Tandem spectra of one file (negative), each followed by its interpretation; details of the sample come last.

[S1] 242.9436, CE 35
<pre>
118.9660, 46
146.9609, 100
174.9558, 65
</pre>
Likely inorganic or metal-containing ion. Estimated probability 0.80. tR 9.4 min.

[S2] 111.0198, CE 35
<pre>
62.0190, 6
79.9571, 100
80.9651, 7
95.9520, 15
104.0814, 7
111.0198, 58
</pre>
Best ion formula, uncertain: C4H3N2O2-. This scan alone may not settle the call. tR 9.4 min.

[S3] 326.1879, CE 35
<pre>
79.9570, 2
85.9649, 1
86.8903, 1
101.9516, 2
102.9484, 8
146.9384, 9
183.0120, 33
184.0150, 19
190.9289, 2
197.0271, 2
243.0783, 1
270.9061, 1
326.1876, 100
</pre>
The ion is C18H29O3S-. The selected precursor is its M+1 isotope peak. tR 9.4 min.

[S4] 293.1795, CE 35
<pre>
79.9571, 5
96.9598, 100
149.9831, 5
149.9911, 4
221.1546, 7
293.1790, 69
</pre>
[M-H]- of C14H30O4S; probably Myristyl sulfate, CCCCCCCCCCCCCCOS(=O)(=O)O or a near isomer. Likely class: Organic sulfuric acids and derivatives. This scan alone may not settle the call. Estimated probability 0.75. tR 9.4 min.
Possible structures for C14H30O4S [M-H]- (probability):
- 0.75 Myristyl sulfate, CCCCCCCCCCCCCCOS(=O)(=O)O
- 0.25 none of these
Annotated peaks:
- m/z 96.9598 HO4S-
- m/z 221.1546 C14H21O2- (H8O2S lost)
- m/z 293.1790 precursor

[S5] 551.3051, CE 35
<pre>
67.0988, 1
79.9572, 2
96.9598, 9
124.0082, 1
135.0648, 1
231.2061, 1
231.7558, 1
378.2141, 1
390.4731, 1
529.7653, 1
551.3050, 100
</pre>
Best ion formula, uncertain: C30H47O7S-. Estimated probability 0.57. tR 9.4 min.
Possible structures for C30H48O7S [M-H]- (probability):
- 0.46 CC1(C)CCC2(C(=O)O)C(O)CC3(C)C(=CCC4C5(C)CCC(OS(=O)(=O)O)C(C)(C)C5CCC43C)C2C1
- 0.54 none of these
Annotated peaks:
- m/z 96.9598 HO4S-
- m/z 551.3050 precursor

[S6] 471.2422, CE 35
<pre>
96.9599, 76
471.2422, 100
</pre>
[M-H]- of C24H40O7S; a weak lead is Chenodeoxycholic acid sulfate, CC(CCC(=O)O)C1CCC2C3C(OS(=O)(=O)O)CC4CC(O)CCC4(C)C3CCC12C or something close to it. Likely class: Steroids and steroid derivatives. Estimated probability 0.51. tR 9.4 min.
Possible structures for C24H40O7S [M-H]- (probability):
- 0.14 3-Ketopetromyzonol sulfate, CC(CCCOS(=O)(=O)O)C1CCC2C3C(O)CC4CC(=O)CCC4(C)C3CC(O)C12C
- 0.04 deoxycholic acid 12-sulfate, CC(CCC(=O)O)C1CCC2C3CCC4CC(O)CCC4(C)C3CC(OS(=O)(=O)O)C12C
- 0.04 Chenodeoxycholic acid sulfate, CC(CCC(=O)O)C1CCC2C3C(OS(=O)(=O)O)CC4CC(O)CCC4(C)C3CCC12C
- 0.04 Ursodeoxycholic acid 3-sulfate, CC(CCC(=O)O)C1CCC2C3C(O)CC4CC(OS(=O)(=O)O)CCC4(C)C3CCC12C
- 0.04 deoxycholic acid sulfate, CC(CCC(=O)OS(=O)(=O)O)C1CCC2C3C(O)CC4CCCCC4(C)C3CC(O)C12C
- 0.70 none of these
Annotated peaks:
- m/z 96.9599 HO4S-
- m/z 471.2422 precursor

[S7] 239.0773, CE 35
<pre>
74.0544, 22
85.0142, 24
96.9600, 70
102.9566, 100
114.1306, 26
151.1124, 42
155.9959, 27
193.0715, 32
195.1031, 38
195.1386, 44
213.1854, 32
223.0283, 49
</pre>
Best ion formula, uncertain: C8H15O8-. Much of the strong signal is not assigned to this ion. tR 9.4 min.

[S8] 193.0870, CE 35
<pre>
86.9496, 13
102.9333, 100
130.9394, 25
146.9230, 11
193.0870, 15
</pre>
The ion is C11H13O3-. This scan alone may not settle the call. Much of the strong signal is not assigned to this ion. The spectrum may be mixed. tR 9.4 min.

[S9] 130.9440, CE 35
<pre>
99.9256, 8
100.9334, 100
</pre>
Likely inorganic or metal-containing ion. Estimated probability 0.80. tR 9.4 min.

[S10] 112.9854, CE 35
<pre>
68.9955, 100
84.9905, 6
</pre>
Likely Trifluoroacetic acid, O=C(O)C(F)(F)F (C2HF3O2, [M-H]-). Likely class: Carboxylic acids and derivatives. Estimated probability 0.81. tR 9.4 min.
Possible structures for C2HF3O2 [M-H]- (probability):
- 0.81 Trifluoroacetic acid, O=C(O)C(F)(F)F
- 0.19 none of these
Annotated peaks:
- m/z 68.9955 CF3- (CO2 lost)
- m/z 84.9905 CF3O- (CO lost)

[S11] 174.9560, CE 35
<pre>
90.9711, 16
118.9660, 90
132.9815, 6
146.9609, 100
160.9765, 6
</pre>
Likely calcium adduct ion: CaC3H3O6-. Estimated probability 0.89. tR 9.4 min.

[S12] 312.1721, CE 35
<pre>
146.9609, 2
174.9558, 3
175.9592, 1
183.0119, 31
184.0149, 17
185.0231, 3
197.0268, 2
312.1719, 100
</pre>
C17H27O3S-; most likely C17H28O3S as [M-H]-. No structure assigned. Likely class: Benzene and substituted derivatives. The selected precursor is its M+1 isotope peak. Estimated probability 0.93. tR 9.5 min.

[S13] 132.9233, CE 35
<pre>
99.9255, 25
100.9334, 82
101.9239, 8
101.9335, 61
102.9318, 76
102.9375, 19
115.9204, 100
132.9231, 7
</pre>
Likely inorganic or metal-containing ion. Estimated probability 0.80. tR 9.5 min.

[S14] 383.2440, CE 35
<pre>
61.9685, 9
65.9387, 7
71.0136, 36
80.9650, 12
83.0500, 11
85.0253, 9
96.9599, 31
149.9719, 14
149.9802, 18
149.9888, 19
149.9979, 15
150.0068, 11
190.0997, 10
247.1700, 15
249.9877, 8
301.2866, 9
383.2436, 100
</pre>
Best ion formula, uncertain: C21H35O6-. tR 9.5 min.

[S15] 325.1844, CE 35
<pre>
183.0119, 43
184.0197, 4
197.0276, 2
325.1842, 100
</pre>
[M-H]- of C18H30O3S; a weak lead is 4-dodecan-6-ylbenzenesulfonic acid, CCCCCCC(CCCCC)c1ccc(S(=O)(=O)O)cc1 or something close to it. Likely class: Benzene and substituted derivatives. Estimated probability 0.52. tR 9.5 min.
Possible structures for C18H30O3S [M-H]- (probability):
- 0.30 4-dodecan-3-ylbenzenesulfonic acid, CCCCCCCCCC(CC)c1ccc(S(=O)(=O)O)cc1
- 0.09 4-dodecan-2-ylbenzenesulfonic acid, CCCCCCCCCCC(C)c1ccc(S(=O)(=O)O)cc1
- 0.03 4-dodecan-6-ylbenzenesulfonic acid, CCCCCCC(CCCCC)c1ccc(S(=O)(=O)O)cc1
- 0.03 4-(4,6,8-trimethylnonan-3-yl)benzenesulfonic acid, CCC(c1ccc(S(=O)(=O)O)cc1)C(C)CC(C)CC(C)C
- 0.55 none of these
Annotated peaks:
- m/z 183.0119 C8H7O3S-
- m/z 197.0276 C9H9O3S-
- m/z 325.1842 precursor

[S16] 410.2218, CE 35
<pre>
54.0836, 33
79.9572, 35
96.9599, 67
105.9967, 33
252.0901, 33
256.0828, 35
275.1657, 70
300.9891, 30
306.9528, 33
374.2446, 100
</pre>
Best ion formula, uncertain: C21H33ClN3O3-. This scan alone may not settle the call. Much of the strong signal is not assigned to this ion. tR 9.5 min.

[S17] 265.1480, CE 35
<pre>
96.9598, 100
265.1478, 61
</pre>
[M-H]- of C12H26O4S; probably Dodecyl sulfate, CCCCCCCCCCCCOS(=O)(=O)O or a near isomer. Likely class: Organic sulfuric acids and derivatives. Estimated probability 0.73. tR 9.5 min.
Possible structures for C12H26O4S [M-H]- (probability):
- 0.73 Dodecyl sulfate, CCCCCCCCCCCCOS(=O)(=O)O
- 0.27 none of these
Annotated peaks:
- m/z 96.9598 HO4S-
- m/z 265.1478 precursor

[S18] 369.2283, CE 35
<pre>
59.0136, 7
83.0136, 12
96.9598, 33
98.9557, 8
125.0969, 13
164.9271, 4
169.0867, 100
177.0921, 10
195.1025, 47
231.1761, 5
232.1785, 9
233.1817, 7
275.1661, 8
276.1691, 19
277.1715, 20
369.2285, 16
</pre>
[M-H]- of C20H34O6; best candidate, uncertain: TXB2, CCCCCC(O)C=CC1OC(O)CC(O)C1CC=CCCCC(=O)O. Estimated probability 0.64. tR 9.5 min.
Possible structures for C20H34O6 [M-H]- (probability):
- 0.64 TXB2, CCCCCC(O)C=CC1OC(O)CC(O)C1CC=CCCCC(=O)O
- 0.36 none of these
Annotated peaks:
- m/z 59.0136 C2H3O2-
- m/z 83.0136 C4H3O2-
- m/z 125.0969 C8H13O-
- m/z 169.0867 C9H13O3-
- m/z 177.0921 C11H13O2-
- m/z 195.1025 C11H15O3-
- m/z 231.1761 C16H23O-
- m/z 369.2285 precursor

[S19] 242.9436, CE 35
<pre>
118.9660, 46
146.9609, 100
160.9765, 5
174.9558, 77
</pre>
Likely inorganic or metal-containing ion. This scan alone may not settle the call. Estimated probability 0.78. tR 9.5 min.

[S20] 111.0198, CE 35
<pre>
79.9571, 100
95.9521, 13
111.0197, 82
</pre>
Best ion formula, uncertain: C4H3N2O2-. This scan alone may not settle the call. tR 9.5 min.

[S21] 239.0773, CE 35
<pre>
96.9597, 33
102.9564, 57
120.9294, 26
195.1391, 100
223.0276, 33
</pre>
Best ion formula, uncertain: C8H15O8-. This scan alone may not settle the call. Much of the strong signal is not assigned to this ion. tR 9.5 min.

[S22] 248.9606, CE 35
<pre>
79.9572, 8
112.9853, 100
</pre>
Likely inorganic or metal-containing ion. This scan alone may not settle the call. Estimated probability 0.78. tR 9.5 min.

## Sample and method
Sample origin: Homo sapiens
Acquired on: Thermo Fusion Tribrid Orbitrap
Treatment: before FMT-AID
Clinical group: ulcerative colitis
Material: colon biopsy
Run details: chromatography: Reversed phase; ACQUITY UPLC CSH C18 (100 x 1 mm, 1.7 um); sample source: Biopsy; factor: Pre-FMT
Dataset: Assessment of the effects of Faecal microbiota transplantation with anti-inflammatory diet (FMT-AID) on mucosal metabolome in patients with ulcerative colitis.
